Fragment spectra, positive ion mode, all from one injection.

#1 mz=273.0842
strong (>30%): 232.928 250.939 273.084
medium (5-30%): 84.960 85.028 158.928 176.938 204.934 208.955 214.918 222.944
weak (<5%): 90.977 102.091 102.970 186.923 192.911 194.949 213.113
Ion formula C12H14N2NaO4+; adduct and structure open. Another ion of the same compound would help confirm this. Much of the strong signal is not assigned to this ion. Retention time: 3.1 min.

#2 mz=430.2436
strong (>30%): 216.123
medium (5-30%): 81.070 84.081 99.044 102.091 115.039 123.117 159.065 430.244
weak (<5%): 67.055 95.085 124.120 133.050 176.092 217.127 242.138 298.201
Likely COC(=O)CCC(=O)OCCN1C(C)(C)CC(OC(=O)CCC(=O)OC)CC1(C)C (C21H35NO8, [M+H]+). Class: Carboxylic acids and derivatives. Retention time: 3.1 min.
Ranked candidates for C21H35NO8 [M+H]+: COC(=O)CCC(=O)OCCN1C(C)(C)CC(OC(=O)CCC(=O)OC)CC1(C)C (0.78); not listed (0.22)
Fragment ions: 81.070 C6H9+; 84.081 C5H10N+ tetrahydropyridinium (piperidine type); 99.044 C5H7O2+; 102.091 C5H12NO+; 115.039 C5H7O3+ from *C(=O)CCC(=O)OC; 123.117 C9H15+; 159.065 C7H11O4+ from *CCOC(=O)CCC(=O)OC; 176.092 C7H14NO4+; 216.123 C10H18NO4+; 242.138 C12H20NO4+; 430.244 C21H36NO8+ (precursor)

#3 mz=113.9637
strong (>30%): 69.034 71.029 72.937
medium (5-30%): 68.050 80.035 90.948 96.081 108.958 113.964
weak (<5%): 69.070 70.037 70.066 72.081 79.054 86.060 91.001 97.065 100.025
Likely iron adduct ion: FeC2H4NO+. A better scan would help confirm this. Retention time: 3.1 min.

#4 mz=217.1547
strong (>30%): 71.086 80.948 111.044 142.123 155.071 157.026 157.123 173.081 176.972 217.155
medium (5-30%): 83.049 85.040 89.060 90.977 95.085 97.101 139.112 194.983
Ion formula C10H21N2O3+; adduct and structure open. A better scan would help confirm this. Retention time: 3.0 min.

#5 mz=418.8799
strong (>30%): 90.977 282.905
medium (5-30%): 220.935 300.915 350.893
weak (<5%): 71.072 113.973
Likely inorganic or metal-containing ion. Retention time: 3.1 min.

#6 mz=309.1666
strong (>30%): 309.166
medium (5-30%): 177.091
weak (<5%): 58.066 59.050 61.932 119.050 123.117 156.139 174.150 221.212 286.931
Ion formula probably C15H26NaO5+. Another ion of the same compound would help confirm this. Retention time: 3.1 min.

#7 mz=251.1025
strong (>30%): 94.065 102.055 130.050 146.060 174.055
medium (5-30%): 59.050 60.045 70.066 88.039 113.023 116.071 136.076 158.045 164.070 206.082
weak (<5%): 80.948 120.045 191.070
[M+H]+ of C12H14N2O4; a weak lead is methyl 4-(2-aminophenyl)-2-formamido-4-oxobutanoate, COC(=O)C(CC(=O)c1ccccc1N)NC=O or something close to it. Class: Carboxylic acids and derivatives. Retention time: 3.1 min.
Ranked candidates for C12H14N2O4 [M+H]+: methyl 4-(2-aminophenyl)-2-formamido-4-oxobutanoate, COC(=O)C(CC(=O)c1ccccc1N)NC=O (0.34); not listed (0.66)
Fragment ions: 59.050 C3H7O+; 60.045 C2H6NO+; 70.066 C4H8N+; 88.039 C3H6NO2+; 94.065 C6H8N+; 102.055 C4H8NO2+; 113.023 C5H5O3+; 116.071 C5H10NO2+; 120.045 C7H6NO+; 130.050 C5H8NO3+; 136.076 C8H10NO+; 146.060 C9H8NO+; 158.045 C6H8NO4+ (C6H7N lost); 164.070 C9H10NO2+ (C3H5NO2 lost); 174.055 C10H8NO2+ (C2H7NO2 lost); 191.070 C11H11O3+ (CH4N2O lost); 206.082 C11H12NO3+ (CH3NO lost)

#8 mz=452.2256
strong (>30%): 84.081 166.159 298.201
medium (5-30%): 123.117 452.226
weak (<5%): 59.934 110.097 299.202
[M+Na]+ of C21H35NO8; best candidate, uncertain: COC(=O)CCC(=O)OCCN1C(C)(C)CC(OC(=O)CCC(=O)OC)CC1(C)C. Retention time: 3.1 min.
Ranked candidates for C21H35NO8 [M+Na]+: COC(=O)CCC(=O)OCCN1C(C)(C)CC(OC(=O)CCC(=O)OC)CC1(C)C (0.52); not listed (0.48)
Fragment ions: 84.081 C5H10N+; 110.097 C7H12N+; 123.117 C9H15+; 166.159 C11H20N+; 298.201 C16H28NO4+; 452.226 C21H35NNaO8+ (precursor)

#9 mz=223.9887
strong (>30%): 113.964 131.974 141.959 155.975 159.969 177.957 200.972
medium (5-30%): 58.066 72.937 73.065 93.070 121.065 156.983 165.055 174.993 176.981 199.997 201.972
Likely inorganic or metal-containing ion. Retention time: 3.0 min.

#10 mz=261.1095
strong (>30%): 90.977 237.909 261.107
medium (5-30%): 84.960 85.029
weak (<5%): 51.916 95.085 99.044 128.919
Likely inorganic or metal-containing ion. Retention time: 3.1 min.

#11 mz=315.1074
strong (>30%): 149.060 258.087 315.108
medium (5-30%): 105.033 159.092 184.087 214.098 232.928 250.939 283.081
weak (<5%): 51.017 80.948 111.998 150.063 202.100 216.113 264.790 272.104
Ion C15H15N4O4+, likely [M+H]+ of C15H14N4O4; structure open. A better scan would help confirm this. Retention time: 3.1 min.
Fragment ions: 105.033 C7H5O+; 149.060 C9H9O2+; 159.092 C10H11N2+; 184.087 C11H10N3+; 214.098 C12H12N3O+; 216.113 C12H14N3O+ (C3HNO3 lost); 258.087 C13H12N3O3+ (C2H3NO lost); 272.104 C14H14N3O3+ (HNCO lost); 315.108 C15H15N4O4+ (precursor)

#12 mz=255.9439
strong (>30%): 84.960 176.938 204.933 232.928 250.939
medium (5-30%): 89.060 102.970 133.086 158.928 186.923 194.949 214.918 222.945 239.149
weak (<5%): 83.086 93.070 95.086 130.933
Likely inorganic or metal-containing ion. Retention time: 3.0 min.

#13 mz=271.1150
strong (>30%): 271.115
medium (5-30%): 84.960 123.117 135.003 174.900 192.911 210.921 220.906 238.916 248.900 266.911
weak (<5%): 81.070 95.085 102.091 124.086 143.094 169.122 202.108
Likely inorganic or metal-containing ion. Retention time: 3.0 min.

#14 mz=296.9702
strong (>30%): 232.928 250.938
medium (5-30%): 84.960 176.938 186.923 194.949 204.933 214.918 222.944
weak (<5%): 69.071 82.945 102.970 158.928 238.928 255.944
Likely inorganic or metal-containing ion. Retention time: 3.1 min.

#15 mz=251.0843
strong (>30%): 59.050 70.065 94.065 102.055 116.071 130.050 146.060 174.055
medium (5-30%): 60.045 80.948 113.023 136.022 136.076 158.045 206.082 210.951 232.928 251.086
[M+H]+ of C12H14N2O2S; best candidate, uncertain: 1-(phenylcarbamothioyl)pyrrolidine-2-carboxylic acid, O=C(O)C1CCCN1C(=S)Nc1ccccc1. Class: Carboxylic acids and derivatives. Retention time: 3.0 min.
Ranked candidates for C12H14N2O2S [M+H]+: 1-(phenylcarbamothioyl)pyrrolidine-2-carboxylic acid, O=C(O)C1CCCN1C(=S)Nc1ccccc1 (0.53); not listed (0.47)
Fragment ions: 59.050 C3H7O+; 60.045 C2H6NO+; 70.065 C4H8N+; 94.065 C6H8N+; 102.055 C4H8NO2+; 116.071 C5H10NO2+; 136.022 C7H6NS+; 136.076 C8H10NO+; 146.060 C9H8NO+; 174.055 C10H8NO2+ (C2H7NS lost); 251.086 C12H15N2O2S+ (precursor)
